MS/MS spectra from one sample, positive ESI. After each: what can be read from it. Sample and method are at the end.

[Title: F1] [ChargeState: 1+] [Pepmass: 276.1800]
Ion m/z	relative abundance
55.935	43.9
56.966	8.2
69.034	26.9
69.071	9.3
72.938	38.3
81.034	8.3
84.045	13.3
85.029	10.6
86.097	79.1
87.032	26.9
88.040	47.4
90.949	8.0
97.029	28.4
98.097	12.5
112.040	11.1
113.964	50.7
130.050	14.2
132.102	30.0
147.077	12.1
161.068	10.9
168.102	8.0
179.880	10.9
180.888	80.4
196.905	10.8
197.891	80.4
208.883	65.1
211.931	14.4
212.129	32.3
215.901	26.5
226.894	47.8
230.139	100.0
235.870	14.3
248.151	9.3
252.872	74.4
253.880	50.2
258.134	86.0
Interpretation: Likely inorganic or metal-containing ion. A better scan would help confirm this. Retention time: 43 s.

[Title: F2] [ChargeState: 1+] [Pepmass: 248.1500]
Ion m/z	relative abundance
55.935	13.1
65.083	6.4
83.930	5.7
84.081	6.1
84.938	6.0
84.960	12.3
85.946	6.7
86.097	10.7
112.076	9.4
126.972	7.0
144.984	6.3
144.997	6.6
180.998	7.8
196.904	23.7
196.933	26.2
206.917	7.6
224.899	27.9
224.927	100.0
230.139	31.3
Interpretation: Tentative composition C11H22NO5+. A better scan would help confirm this. Some main peaks are unassigned, so the spectrum may be mixed. Retention time: 43 s.

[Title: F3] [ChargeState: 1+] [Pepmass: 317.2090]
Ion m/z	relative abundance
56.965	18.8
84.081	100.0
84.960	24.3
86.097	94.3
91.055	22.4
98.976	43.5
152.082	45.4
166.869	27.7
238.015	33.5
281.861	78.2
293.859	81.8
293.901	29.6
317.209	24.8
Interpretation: Tentative composition C15H29N2O5+. A better scan would help confirm this. Retention time: 44 s.

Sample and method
Organism: Papio
Instrument: Q Exactive
Preparation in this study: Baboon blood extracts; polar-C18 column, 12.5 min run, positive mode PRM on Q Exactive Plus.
Material: blood
Method: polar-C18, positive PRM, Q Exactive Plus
Study: Massive UTEP BB Pos PRM 04192019
